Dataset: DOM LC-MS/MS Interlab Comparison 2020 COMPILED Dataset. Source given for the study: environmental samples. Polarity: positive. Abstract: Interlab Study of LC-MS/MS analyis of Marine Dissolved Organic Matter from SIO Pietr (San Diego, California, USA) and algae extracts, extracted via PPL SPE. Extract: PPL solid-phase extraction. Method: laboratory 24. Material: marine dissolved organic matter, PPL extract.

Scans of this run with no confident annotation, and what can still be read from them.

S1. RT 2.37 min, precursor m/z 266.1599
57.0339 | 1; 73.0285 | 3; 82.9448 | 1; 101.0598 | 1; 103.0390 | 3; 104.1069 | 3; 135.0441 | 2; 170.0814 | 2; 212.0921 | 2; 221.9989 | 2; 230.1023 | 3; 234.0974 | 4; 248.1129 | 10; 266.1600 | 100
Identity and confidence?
Mass differences fit C6H10O5 to 104.1069. By mass alone: 104.1069 C5H14NO+, 103.0390 C4H7O3+, 101.0598 C5H9O2+, 73.0285 C3H5O2+, 57.0339 C3H5O+. Commonly read as 104.1069 (choline), though other structures fit. No formula scored well. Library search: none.

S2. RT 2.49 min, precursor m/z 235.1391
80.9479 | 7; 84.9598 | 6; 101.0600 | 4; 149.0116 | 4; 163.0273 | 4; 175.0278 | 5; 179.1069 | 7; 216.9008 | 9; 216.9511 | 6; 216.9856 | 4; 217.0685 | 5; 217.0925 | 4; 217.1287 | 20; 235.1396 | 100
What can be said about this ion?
Mass differences fit H2O to 217.1287. No formula scored well. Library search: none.

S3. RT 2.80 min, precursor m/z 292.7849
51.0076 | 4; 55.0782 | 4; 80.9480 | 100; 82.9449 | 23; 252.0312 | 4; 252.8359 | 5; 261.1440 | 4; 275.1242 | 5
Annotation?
Likely inorganic or metal-containing ion.

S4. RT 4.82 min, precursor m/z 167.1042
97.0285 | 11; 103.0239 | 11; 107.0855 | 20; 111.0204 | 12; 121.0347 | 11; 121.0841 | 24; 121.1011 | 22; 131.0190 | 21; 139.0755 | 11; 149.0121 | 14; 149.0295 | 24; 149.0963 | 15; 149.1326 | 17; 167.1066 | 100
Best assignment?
No formula scored well. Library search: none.

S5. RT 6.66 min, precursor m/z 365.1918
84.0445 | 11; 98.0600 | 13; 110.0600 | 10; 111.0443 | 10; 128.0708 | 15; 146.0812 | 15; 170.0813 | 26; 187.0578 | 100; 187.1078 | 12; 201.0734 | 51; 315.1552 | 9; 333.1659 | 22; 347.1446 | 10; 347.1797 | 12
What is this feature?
Mass differences fit CH4O to 333.1659. Tentative composition C15H29N2O8+. This ion alone may not settle the call.

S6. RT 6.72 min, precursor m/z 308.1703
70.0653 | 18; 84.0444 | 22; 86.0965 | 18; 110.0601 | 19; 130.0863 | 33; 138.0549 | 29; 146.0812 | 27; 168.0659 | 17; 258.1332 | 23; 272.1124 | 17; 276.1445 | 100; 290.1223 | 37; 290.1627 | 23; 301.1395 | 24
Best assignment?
Mass differences fit CH4O to 276.1445. Fragment formulas: 276.1445 C12H22NO6+, 146.0812 C6H12NO3+, 138.0549 C7H8NO2+, 130.0863 C6H12NO2+. Tentative composition C13H26NO7+.

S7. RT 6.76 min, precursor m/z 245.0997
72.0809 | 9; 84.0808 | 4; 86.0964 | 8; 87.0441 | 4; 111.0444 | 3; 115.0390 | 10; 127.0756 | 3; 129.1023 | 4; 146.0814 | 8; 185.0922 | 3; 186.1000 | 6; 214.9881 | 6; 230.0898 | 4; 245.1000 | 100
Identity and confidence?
By mass alone: 129.1023 C6H13N2O+, 87.0441 C4H7O2+, 86.0964 C5H12N+, 84.0808 C5H10N+, 72.0809 C4H10N+. Commonly read as 86.0964 (leucine or isoleucine immonium), 84.0808 (lysine or pipecolate immonium), though other structures fit. No formula scored well. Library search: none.

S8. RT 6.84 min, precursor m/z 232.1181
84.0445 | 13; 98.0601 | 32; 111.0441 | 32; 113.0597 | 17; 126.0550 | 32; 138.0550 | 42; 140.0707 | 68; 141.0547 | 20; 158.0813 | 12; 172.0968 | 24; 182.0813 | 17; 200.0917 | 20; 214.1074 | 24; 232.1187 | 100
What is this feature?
Mass differences fit H2O to 214.1074, CH4O to 200.0917, C2H4O2 to 172.0968, C3H9NO2 to 141.0547. By mass alone: 172.0968 C8H14NO3+, 140.0707 C7H10NO2+, 126.0550 C6H8NO2+, 111.0441 C6H7O2+, 98.0601 C5H8NO+. No formula scored well. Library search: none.

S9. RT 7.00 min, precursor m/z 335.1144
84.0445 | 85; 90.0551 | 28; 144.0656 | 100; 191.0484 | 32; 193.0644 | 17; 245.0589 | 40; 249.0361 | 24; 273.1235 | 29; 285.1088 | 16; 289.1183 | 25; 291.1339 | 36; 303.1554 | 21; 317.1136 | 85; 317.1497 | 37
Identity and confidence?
By mass alone: 144.0656 C6H10NO3+, 90.0551 C3H8NO2+, 84.0445 C4H6NO+. Commonly read as 84.0445 (glutamate or glutamine fragment), though other structures fit. No formula scored well. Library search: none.

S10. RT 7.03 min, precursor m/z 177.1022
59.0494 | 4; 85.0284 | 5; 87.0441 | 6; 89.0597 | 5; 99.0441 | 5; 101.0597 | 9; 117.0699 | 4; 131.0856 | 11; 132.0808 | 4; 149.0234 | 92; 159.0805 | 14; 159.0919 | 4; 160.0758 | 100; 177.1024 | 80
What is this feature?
Mass differences fit NH3 to 160.0758. Fragment formulas: 160.0758 C10H10NO+, 159.0919 C10H11N2+, 132.0808 C9H10N+. Ion C10H13N2O+, likely [M+H]+ of C10H12N2O; structure open.

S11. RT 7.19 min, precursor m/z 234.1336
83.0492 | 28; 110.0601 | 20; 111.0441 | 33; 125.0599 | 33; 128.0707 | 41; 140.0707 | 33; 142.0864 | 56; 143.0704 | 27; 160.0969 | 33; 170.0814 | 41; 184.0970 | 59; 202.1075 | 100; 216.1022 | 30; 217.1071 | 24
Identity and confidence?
Mass differences fit NH3 to 217.1071, CH4O to 202.1075, C3H9NO2 to 143.0704. Assigned ions: 202.1075 C9H16NO4+, 184.0970 C9H14NO3+, 170.0814 C8H12NO3+, 142.0864 C7H12NO2+, 128.0707 C6H10NO2+, 125.0599 C7H9O2+. [M+H]+ of C10H19NO5; a weak lead is N-(4-hydroxy-2,5-dimethoxy-6-methyloxan-3-yl)acetamide, COC1OC(C)C(OC)C(O)C1NC(C)=O or something close to it.

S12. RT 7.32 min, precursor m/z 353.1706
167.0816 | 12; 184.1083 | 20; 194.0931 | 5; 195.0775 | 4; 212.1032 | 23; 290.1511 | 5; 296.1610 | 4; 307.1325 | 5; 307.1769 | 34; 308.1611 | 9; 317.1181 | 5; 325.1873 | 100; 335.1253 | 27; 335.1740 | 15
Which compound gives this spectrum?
Tentative composition C17H25N2O6+. This spectrum alone may not be enough to confirm it.

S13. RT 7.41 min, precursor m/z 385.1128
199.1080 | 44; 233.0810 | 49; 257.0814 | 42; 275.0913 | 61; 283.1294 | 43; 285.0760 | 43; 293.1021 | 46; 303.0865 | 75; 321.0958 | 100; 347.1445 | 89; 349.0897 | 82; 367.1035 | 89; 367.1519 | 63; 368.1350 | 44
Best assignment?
Probably not a sample metabolite as such: calcium adduct ion, CaC15H25N2O5S+.

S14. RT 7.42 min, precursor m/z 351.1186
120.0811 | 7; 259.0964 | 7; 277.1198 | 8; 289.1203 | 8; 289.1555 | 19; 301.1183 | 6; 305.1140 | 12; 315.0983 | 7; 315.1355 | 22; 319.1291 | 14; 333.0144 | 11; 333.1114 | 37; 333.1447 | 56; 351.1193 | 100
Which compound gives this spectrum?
Mass differences fit 2 H2O to 315.0983, CH2O2 to 305.1140. Tentative composition C16H19N2O7+. This ion alone may not settle the call.

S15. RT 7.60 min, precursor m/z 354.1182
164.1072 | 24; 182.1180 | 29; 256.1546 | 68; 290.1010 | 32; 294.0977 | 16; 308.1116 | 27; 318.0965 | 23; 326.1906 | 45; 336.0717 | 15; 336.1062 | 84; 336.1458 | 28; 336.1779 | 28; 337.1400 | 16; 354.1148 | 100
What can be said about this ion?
Mass differences fit 2 H2O to 318.0965, C2H4O2 to 294.0977. Assigned ions: 318.0965 C16H16NO6+, 294.0977 C14H16NO6+, 182.1180 C10H16NO2+, 164.1072 C10H14NO+. Tentative composition C16H20NO8+.

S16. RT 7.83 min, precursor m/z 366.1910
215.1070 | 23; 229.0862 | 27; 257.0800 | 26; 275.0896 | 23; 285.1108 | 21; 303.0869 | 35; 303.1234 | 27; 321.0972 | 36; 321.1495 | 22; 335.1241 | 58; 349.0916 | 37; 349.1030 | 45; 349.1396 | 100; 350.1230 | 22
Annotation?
Main product ions: 303.1234 C17H19O5+, 215.1070 C14H15O2+. Ion C19H28NO6+, likely [M+NH4]+ of C19H24O6; structure open. Much of the strong signal is not assigned to this ion.

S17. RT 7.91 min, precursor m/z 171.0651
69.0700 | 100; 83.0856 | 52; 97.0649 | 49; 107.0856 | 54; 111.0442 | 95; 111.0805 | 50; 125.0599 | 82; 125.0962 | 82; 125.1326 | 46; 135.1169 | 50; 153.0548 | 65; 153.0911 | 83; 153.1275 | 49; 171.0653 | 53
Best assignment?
Mass differences fit H2O to 153.0548, CH2O2 to 125.0599, C2H4O2 to 111.0442, C2H2O3 to 97.0649. Fragments: 125.0599 C7H9O2+, 111.0442 C6H7O2+, 69.0700 C5H9+. Ion C8H11O4+, likely [M+H]+ of C8H10O4; structure open.

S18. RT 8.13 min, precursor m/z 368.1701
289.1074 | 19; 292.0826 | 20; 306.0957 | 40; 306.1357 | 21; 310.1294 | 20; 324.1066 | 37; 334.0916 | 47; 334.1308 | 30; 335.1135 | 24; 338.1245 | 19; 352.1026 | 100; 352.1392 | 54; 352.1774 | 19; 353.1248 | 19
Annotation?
No formula scored well. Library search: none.

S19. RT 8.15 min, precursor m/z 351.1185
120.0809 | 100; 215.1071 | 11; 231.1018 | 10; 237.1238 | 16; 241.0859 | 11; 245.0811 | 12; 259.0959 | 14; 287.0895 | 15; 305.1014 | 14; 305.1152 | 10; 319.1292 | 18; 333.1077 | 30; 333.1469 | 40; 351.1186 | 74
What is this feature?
Mass differences fit H2O to 333.1077. By mass alone: 120.0809 C8H10N+. Commonly read as 120.0809 (phenylalanine immonium), though other structures fit. No formula scored well. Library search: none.

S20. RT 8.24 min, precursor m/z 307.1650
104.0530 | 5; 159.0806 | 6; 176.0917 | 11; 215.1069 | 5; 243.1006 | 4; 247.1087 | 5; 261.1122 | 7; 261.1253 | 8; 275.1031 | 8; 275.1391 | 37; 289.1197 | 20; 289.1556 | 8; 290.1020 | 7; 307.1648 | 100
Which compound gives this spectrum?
Mass differences fit H2O to 289.1556, CH4O to 275.1391. Tentative composition C16H23N2O4+. This ion alone may not settle the call.

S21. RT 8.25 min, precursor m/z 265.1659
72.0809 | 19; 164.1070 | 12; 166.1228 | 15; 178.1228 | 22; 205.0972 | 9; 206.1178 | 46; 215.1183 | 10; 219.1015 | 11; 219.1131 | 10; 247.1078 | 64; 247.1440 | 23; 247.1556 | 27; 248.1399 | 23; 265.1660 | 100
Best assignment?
Mass differences fit NH3 to 248.1399, H2O to 247.1556. By mass alone: 166.1228 C10H16NO+, 164.1070 C10H14NO+, 72.0809 C4H10N+. No formula scored well. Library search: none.

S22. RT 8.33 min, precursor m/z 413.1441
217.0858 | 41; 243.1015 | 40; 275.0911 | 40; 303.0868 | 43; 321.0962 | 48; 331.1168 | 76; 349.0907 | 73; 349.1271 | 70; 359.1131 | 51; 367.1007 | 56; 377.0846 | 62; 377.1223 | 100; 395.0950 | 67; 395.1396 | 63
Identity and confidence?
Mass differences fit 2 H2O to 377.1223, 3 H2O to 359.1131. Main product ions: 377.1223 C19H21O8+, 359.1131 C19H19O7+, 321.0962 C16H17O7+. Ion C19H25O10+, likely [M+H]+ of C19H24O10; structure open.

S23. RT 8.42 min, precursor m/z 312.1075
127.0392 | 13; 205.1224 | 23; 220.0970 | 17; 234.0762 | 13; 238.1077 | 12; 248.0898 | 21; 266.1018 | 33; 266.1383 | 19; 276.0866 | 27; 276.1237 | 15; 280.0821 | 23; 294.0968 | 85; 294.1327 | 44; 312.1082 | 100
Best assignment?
Mass differences fit H2O to 294.0968, CH4O to 280.0821, 2 H2O to 276.0866, CH2O2 to 266.1018. Assigned ions: 294.0968 C14H16NO6+, 276.0866 C14H14NO5+, 266.1018 C13H16NO5+. [M+H]+ of C14H17NO7; probably O=C(O)CCC(NC(Cc1ccc(O)cc1)C(=O)O)C(=O)O or a near isomer.
Ranked candidates for C14H17NO7 [M+H]+: O=C(O)CCC(NC(Cc1ccc(O)cc1)C(=O)O)C(=O)O: 41% | none of these: 59%

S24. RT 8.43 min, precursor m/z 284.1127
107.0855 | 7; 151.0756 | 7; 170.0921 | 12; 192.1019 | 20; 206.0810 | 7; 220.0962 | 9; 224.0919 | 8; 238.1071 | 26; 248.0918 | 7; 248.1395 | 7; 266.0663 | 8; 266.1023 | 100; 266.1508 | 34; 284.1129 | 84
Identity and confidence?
Mass differences fit H2O to 266.1023, CH2O2 to 238.1071. Fragment formulas: 266.1023 C13H16NO5+, 238.1071 C12H16NO4+, 192.1019 C11H14NO2+. Ion C13H18NO6+, likely [M+H]+ of C13H17NO6; structure open.

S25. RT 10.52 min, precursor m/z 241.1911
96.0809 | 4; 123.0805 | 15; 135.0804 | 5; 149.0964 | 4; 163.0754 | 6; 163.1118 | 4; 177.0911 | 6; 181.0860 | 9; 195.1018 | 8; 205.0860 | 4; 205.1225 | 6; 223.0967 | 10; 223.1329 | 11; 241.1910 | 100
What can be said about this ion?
By mass alone: 123.0805 C8H11O+, 96.0809 C6H10N+. No formula scored well. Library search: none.

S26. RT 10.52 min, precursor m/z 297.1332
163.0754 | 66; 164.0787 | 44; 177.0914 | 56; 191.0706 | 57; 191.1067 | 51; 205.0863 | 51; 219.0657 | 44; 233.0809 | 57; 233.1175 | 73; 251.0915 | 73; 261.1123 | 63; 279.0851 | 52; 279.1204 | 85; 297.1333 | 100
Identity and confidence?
Mass differences fit 2 H2O to 261.1123, C2H6O to 251.0915, CH2O2 + H2O to 233.1175. Main product ions: 251.0915 C13H15O5+, 233.1175 C14H17O3+. Ion C15H21O6+, likely [M+H]+ of C15H20O6; structure open.

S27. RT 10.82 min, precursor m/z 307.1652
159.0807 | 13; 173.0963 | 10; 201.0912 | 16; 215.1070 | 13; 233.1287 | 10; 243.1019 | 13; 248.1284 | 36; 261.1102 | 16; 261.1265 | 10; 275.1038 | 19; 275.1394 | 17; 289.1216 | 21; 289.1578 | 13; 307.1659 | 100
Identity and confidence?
Mass differences fit CH4O to 275.1394. Ion formula C16H23N2O4+; adduct and structure open. A better scan would help confirm this.

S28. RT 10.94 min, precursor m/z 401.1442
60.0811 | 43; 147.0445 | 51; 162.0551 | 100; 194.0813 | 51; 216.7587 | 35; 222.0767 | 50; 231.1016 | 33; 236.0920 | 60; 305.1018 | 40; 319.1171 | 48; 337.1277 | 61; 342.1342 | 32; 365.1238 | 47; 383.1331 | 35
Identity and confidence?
Mass differences fit H2O to 383.1331, 2 H2O to 365.1238, CH2O2 + H2O to 337.1277. By mass alone: 60.0811 C3H10N+. No formula scored well. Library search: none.

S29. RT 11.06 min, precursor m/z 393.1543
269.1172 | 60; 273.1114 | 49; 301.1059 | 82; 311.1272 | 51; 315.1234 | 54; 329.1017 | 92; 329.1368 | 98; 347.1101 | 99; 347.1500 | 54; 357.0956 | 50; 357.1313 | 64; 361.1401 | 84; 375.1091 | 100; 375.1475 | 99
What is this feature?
Mass differences fit CH2O2 to 347.1500. Assigned ions: 347.1500 C19H23O6+, 329.1017 C18H17O6+, 315.1234 C18H19O5+, 311.1272 C19H19O4+, 273.1114 C16H17O4+, 269.1172 C17H17O3+. Ion C20H25O8+, likely [M+H]+ of C20H24O8; structure open.
